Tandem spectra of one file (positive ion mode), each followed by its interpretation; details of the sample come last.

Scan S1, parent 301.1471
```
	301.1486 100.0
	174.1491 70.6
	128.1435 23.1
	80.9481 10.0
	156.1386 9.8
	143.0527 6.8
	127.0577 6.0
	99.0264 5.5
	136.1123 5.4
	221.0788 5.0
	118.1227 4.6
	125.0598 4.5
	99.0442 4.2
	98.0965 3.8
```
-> Small ions: 136.1123 C9H14N+, 118.1227 C6H16NO+, 99.0442 C5H7O2+, 98.0965 C6H12N+. Formula: undetermined. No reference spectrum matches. It comes off at 40 s.

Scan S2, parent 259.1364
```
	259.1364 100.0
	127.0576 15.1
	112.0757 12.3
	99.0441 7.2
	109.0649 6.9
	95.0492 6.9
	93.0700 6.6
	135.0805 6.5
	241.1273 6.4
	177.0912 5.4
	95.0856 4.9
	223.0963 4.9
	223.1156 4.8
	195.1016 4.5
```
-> Losses from the precursor: 2 H2O to 223.1156. Small ions: 109.0649 C7H9O+, 99.0441 C5H7O2+, 95.0856 C7H11+, 95.0492 C6H7O+, 93.0700 C7H9+. Formula: undetermined. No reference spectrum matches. It comes off at 87 s.

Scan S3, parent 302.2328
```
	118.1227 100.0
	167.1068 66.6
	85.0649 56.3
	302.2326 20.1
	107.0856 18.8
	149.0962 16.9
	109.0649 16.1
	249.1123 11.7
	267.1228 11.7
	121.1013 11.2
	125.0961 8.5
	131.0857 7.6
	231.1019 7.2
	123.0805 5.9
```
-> Ion formula probably C16H32NO4+. It comes off at 156 s.
Fragment ions: m/z 85.0649 C5H9O+; m/z 107.0856 C8H11+ loss of C8H21NO4; m/z 109.0649 C7H9O+ loss of C9H23NO3; m/z 118.1227 C6H16NO+ loss of C10H16O3; m/z 131.0857 C10H11+ loss of C6H21NO4; m/z 302.2326 C16H32NO4+ precursor

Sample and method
Source given for the study: environmental samples
Acquired on: Q Exactive
Study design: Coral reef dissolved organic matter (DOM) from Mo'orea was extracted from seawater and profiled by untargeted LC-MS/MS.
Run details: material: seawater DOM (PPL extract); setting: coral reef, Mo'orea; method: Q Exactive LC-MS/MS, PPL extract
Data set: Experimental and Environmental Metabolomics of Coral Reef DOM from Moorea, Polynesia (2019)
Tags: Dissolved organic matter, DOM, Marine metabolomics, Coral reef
